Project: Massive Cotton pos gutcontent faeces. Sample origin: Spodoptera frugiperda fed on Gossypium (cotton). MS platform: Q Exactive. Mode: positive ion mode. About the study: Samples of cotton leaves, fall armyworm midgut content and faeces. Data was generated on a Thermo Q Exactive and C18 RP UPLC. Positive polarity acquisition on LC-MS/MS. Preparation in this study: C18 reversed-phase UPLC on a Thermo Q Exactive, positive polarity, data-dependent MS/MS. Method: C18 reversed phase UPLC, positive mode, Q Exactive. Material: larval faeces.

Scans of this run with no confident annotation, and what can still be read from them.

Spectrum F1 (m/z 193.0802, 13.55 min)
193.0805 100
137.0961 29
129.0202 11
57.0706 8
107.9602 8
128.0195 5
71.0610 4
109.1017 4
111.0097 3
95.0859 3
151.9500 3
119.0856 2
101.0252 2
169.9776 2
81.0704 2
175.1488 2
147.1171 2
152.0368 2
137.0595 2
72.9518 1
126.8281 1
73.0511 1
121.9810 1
Fragments with one fitting formula: 119.0856 C9H11+, 81.0704 C6H9+. No confident formula. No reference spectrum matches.

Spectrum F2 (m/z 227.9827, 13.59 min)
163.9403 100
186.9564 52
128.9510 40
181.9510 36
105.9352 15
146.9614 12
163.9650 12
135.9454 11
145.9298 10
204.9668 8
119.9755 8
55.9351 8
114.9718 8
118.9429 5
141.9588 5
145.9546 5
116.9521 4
Likely inorganic or metal-containing ion. Estimated probability 0.80.

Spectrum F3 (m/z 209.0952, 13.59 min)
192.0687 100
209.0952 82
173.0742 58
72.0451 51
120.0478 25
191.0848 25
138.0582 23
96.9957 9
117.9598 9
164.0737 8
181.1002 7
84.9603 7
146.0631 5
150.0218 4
Tentative composition C7H17N2O3S+. The call may need more than this one scan. Estimated probability 0.84.
Assigned peaks: 209.0952 = C7H17N2O3S+ (precursor); 192.0687 = C7H14NO3S+ (NH3 lost); 191.0848 = C7H15N2O2S+ (H2O lost); 181.1002 = C6H17N2O2S+ (CO lost); 173.0742 = C7H13N2OS+ (2 H2O lost); 164.0737 = C6H14NO2S+ (CH3NO lost); 150.0218 = C4H8NO3S+ (C3H9N lost); 146.0631 = C6H12NOS+ (CH5NO2 lost); 138.0582 = C4H12NO2S+ (C3H5NO lost); 120.0478 = C4H10NOS+ (C3H7NO2 lost); 96.9957 = CH5O3S+; 72.0451 = C3H6NO+

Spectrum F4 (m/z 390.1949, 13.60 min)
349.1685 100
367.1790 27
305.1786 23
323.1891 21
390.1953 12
Candidate ion formulas, none certain: C18H32NO6S+ (71% of fragment height). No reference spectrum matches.

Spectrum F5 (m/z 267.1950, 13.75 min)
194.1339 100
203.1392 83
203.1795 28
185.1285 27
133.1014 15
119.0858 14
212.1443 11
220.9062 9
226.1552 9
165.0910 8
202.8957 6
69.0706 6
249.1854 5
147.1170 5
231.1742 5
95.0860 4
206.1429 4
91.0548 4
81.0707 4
Tentative composition C16H27O3+. This ion alone may not settle the call. Much of the strong signal is not assigned to this ion.

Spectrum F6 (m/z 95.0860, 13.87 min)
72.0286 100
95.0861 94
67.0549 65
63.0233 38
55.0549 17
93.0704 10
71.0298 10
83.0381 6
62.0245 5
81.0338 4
Losses from the precursor: C2H4 to 67.0549. Fragments with one fitting formula: 93.0704 C7H9+, 67.0549 C5H7+, 55.0549 C4H7+. No confident formula. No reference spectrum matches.

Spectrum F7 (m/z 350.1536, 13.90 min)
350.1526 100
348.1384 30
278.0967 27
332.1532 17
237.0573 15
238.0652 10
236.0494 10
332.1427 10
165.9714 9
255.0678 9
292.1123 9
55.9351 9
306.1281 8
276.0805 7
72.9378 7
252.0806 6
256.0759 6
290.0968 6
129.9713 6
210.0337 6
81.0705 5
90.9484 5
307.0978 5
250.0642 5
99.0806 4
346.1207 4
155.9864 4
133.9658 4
Fragments with one fitting formula: 99.0806 C6H11O+, 81.0705 C6H9+. No confident formula. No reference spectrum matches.

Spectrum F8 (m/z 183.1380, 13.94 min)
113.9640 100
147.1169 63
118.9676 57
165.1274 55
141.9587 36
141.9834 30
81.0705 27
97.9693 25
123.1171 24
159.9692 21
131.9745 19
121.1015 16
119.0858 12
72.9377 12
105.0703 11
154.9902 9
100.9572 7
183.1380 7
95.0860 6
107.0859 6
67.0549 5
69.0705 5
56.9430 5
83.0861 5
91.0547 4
Likely formula C11H18O2 ([M+H]+, ion C11H19O2+). Much of the strong signal is not assigned to this ion.

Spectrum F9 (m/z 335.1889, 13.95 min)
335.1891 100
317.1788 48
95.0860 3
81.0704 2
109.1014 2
Losses from the precursor: H2O to 317.1788. Fragments with one fitting formula: 95.0860 C7H11+. Candidate ion formulas, none certain: C16H31O5S+ (57% of fragment height). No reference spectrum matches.

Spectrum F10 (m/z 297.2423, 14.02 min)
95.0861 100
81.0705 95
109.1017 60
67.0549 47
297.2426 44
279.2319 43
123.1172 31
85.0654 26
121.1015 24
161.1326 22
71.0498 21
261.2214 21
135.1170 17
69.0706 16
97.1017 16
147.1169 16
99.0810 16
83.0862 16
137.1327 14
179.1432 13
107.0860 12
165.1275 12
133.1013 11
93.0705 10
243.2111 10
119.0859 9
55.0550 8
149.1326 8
A weak lead: FA 18:1;O2, C18H34O4, [M+H-H2O]+. Estimated probability 0.55.
Assigned peaks: 297.2426 = C18H33O3+ (precursor); 279.2319 = C18H31O2+ (H2O lost); 261.2214 = C18H29O+ (2 H2O lost); 243.2111 = C18H27+ (3 H2O lost); 179.1432 = C12H19O+; 165.1275 = C11H17O+; 161.1326 = C12H17+; 149.1326 = C11H17+; 147.1169 = C11H15+; 137.1327 = C10H17+; 135.1170 = C10H15+; 133.1013 = C10H13+; 123.1172 = C9H15+; 121.1015 = C9H13+; 119.0859 = C9H11+; 109.1017 = C8H13+; 107.0860 = C8H11+; 99.0810 = C6H11O+; 97.1017 = C7H13+; 95.0861 = C7H11+; 93.0705 = C7H9+; 85.0654 = C5H9O+; 83.0862 = C6H11+; 81.0705 = C6H9+; 71.0498 = C4H7O+; 69.0706 = C5H9+; 67.0549 = C5H7+; 55.0550 = C4H7+

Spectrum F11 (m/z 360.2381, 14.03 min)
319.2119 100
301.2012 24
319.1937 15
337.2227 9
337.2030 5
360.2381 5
Candidate ion formulas, none certain: C18H34NO6+ (39% of fragment height). Assuming C18H34NO6+: fragments: 319.2119 C16H31O6+, 301.2012 C16H29O5+. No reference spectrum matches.

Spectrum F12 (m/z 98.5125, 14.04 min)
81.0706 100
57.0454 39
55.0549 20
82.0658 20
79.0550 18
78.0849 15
No confident formula. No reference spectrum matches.

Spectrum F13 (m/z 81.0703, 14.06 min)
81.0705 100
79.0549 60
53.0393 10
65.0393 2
Losses from the precursor: C2H4 to 53.0393. Fragments with one fitting formula: 79.0549 C6H7+. No confident formula. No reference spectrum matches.

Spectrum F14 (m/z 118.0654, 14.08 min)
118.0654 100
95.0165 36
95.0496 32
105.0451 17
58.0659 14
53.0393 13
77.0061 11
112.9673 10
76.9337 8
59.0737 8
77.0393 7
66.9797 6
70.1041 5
Tentative composition C8H8N+. The call may need more than this one scan.

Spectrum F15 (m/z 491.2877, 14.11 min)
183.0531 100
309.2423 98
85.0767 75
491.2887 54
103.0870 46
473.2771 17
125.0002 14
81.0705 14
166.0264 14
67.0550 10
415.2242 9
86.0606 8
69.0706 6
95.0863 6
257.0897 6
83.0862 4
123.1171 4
Candidate ion formulas, none certain: C23H44N2O7P+ (95% of fragment height); C28H40N2NaO4+ (92% of fragment height). The first would be C23H43N2O7P as [M+H]+. Assuming C23H44N2O7P+: fragments: 415.2242 C21H36O6P+, 309.2423 C19H33O3+, 257.0897 C7H18N2O6P+, 183.0531 C4H12N2O4P+, 166.0264 C4H9NO4P+, 125.0002 C2H6O4P+, 123.1171 C9H15+, 103.0870 C4H11N2O+, 95.0863 C7H11+, 86.0606 C4H8NO+, 85.0767 C4H9N2+, 83.0862 C6H11+, 81.0705 C6H9+, 69.0706 C5H9+, 67.0550 C5H7+. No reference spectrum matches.
